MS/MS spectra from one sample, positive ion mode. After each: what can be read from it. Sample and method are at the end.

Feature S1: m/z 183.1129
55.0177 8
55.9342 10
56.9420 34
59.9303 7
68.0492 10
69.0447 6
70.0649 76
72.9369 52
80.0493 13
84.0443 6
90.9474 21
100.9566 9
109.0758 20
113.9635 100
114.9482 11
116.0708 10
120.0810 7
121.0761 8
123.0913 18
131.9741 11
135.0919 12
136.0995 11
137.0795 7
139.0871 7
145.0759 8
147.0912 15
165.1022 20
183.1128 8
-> Ion formula C9H15N2O2+; adduct and structure open. This scan alone may not settle the call. Much of the strong signal is not assigned to this ion. RT = 139 s

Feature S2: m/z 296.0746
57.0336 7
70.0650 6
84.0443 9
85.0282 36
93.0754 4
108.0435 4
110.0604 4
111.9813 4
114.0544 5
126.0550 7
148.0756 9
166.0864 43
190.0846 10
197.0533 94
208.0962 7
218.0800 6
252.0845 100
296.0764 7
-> Ion formula probably C11H15NNaO7+. This ion alone may not settle the call. (p = 0.78). RT = 131 s.
Assigned peaks: 57.0336 C3H5O+; 70.0650 C4H8N+; 84.0443 C4H6NO+; 85.0282 C4H5O2+; 108.0435 C6H6NO+ loss of C5H9NaO6; 114.0544 C5H8NO2+ loss of C6H7NaO5; 126.0550 C6H8NO2+ loss of C5H7NaO5; 148.0756 C9H10NO+ loss of C2H5NaO6; 166.0864 C9H12NO2+ loss of C2H3NaO5; 252.0845 C10H15NNaO5+ loss of CO2; 296.0764 C11H15NNaO7+ precursor

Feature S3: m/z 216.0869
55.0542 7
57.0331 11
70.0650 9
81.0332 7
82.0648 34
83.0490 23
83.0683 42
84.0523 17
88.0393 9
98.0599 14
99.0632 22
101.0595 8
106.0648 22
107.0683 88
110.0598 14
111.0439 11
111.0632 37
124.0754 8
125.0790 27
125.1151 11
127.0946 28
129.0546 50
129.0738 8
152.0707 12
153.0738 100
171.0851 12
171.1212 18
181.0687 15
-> Ion formula C9H14NO5+; adduct and structure open. This scan alone may not settle the call. Much of the strong signal is not assigned to this ion. RT = 135 s

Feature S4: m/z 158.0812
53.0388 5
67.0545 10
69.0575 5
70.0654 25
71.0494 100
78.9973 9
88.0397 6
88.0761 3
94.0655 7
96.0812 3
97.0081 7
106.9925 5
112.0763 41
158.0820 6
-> Likely formula C7H11NO3 ([M+H]+, ion C7H12NO3+). (p = 0.79). RT = 131 s.
Assigned peaks: 53.0388 C4H5+ loss of C3H7NO3; 67.0545 C5H7+ loss of C2H5NO3; 70.0654 C4H8N+ loss of C3H4O3; 71.0494 C4H7O+ loss of C3H5NO2; 88.0397 C3H6NO2+ loss of C4H6O; 94.0655 C6H8N+ loss of CH2O2 + H2O; 112.0763 C6H10NO+ loss of CH2O2; 158.0820 C7H12NO3+ precursor

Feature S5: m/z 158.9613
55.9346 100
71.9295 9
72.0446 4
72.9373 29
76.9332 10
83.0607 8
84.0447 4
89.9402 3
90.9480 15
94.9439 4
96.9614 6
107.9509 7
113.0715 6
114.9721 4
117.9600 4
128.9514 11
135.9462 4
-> Reads as inorganic or metal-containing ion. (p = 0.80). RT = 137 s

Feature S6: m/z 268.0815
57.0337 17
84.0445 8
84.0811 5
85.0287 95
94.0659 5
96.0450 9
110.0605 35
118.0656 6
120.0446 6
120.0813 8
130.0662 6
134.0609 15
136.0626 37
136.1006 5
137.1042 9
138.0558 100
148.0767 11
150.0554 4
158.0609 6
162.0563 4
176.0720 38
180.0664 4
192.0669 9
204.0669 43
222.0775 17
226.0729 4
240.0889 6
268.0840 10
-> Ion formula C12H14NO6+; adduct and structure open. This ion alone may not settle the call. RT = 131 s

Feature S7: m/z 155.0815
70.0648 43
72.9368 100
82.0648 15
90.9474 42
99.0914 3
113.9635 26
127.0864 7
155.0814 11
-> Ion formula probably C7H11N2O2+. Much of the strong signal is not assigned to this ion. RT = 132 s

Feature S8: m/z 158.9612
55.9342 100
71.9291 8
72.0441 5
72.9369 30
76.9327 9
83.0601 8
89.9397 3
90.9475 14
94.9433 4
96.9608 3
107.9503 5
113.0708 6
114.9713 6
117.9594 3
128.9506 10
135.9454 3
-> Reads as inorganic or metal-containing ion. (p = 0.80). RT = 141 s

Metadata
Source: Amycolatopsis japonicum
MS platform: Orbitrap ID-X
Preparation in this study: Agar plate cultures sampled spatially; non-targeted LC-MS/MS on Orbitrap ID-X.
Genotype: EDDS gene deletion mutant
Setting: agar plate
Title: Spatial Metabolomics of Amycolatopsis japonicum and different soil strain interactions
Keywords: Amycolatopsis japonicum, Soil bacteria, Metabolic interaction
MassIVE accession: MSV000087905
